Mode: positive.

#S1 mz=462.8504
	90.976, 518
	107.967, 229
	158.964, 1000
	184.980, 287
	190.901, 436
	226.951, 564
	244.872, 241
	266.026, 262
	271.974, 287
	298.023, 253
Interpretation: Reads as inorganic or metal-containing ion. A better scan would help confirm this. Eluted at 591 s.

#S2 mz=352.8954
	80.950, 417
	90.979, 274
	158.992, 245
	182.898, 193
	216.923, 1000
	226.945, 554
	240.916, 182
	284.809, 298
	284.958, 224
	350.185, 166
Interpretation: Reads as inorganic or metal-containing ion. A better scan would help confirm this. Eluted at 595 s.

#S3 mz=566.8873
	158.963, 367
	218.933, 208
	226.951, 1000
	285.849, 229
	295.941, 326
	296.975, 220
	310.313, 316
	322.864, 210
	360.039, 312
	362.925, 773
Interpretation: Reads as inorganic or metal-containing ion. A better scan would help confirm this. Eluted at 595 s.

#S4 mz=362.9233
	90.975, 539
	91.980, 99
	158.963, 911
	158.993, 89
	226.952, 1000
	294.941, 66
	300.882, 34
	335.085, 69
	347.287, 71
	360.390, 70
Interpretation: Reads as inorganic or metal-containing ion. Eluted at 596 s.

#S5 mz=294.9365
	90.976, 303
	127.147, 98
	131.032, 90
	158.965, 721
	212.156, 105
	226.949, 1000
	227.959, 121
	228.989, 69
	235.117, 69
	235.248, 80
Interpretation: Reads as inorganic or metal-containing ion. Eluted at 596 s.

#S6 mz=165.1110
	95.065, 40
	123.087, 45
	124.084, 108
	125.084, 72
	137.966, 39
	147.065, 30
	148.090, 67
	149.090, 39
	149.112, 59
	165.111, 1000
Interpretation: Ion formula probably C6H14N4Na+. A better scan would help confirm this. Eluted at 596 s.

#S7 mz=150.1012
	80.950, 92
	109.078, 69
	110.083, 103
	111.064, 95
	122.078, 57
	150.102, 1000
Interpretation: Ion formula probably C8H12N3+. A better scan would help confirm this. Eluted at 597 s.

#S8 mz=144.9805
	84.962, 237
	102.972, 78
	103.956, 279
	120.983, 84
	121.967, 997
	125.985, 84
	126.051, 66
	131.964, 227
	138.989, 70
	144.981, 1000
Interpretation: Reads as inorganic or metal-containing ion. Eluted at 597 s.

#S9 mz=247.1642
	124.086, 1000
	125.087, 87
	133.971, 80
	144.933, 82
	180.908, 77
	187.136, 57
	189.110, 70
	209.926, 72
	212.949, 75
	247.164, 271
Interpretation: Ion formula probably C12H19N6+. A better scan would help confirm this. Eluted at 597 s.
Annotated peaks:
- 124.086 C6H10N3+
- 247.164 C12H19N6+ precursor

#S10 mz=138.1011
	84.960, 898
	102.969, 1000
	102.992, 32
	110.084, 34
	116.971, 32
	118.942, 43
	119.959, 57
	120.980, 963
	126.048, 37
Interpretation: Reads as inorganic or metal-containing ion. Eluted at 598 s.

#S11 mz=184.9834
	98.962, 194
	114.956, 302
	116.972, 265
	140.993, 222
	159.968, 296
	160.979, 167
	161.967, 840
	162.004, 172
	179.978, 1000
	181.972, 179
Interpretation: Reads as inorganic or metal-containing ion. A better scan would help confirm this. Eluted at 599 s.

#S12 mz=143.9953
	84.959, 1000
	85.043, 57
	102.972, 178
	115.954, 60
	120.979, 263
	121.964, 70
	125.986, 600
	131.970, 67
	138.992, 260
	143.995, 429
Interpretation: Reads as inorganic or metal-containing ion. Eluted at 599 s.

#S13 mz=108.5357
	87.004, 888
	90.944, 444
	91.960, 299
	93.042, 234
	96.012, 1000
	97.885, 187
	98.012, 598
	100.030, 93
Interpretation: Reads as inorganic or metal-containing ion. A better scan would help confirm this. Eluted at 600 s.

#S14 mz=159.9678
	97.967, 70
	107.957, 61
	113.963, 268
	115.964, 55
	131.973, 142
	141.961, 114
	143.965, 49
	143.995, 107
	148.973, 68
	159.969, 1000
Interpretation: Reads as inorganic or metal-containing ion. A better scan would help confirm this. Eluted at 600 s.

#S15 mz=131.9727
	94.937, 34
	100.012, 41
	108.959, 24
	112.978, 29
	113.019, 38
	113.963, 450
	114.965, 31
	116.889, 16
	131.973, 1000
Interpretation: Reads as inorganic or metal-containing ion. A better scan would help confirm this. Eluted at 601 s.

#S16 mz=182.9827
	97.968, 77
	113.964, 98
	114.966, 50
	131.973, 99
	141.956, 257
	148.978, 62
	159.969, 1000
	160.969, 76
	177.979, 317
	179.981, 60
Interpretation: Reads as inorganic or metal-containing ion. Eluted at 601 s.

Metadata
Organism: Homo sapiens
MS platform: maXis
Clinical group: healthy
Material: facial skin swab
Method: C18 reverse phase, ESI positive, maXis
Extract: ethanol-water 1:1
Dataset: Shiseido skin samples
MassIVE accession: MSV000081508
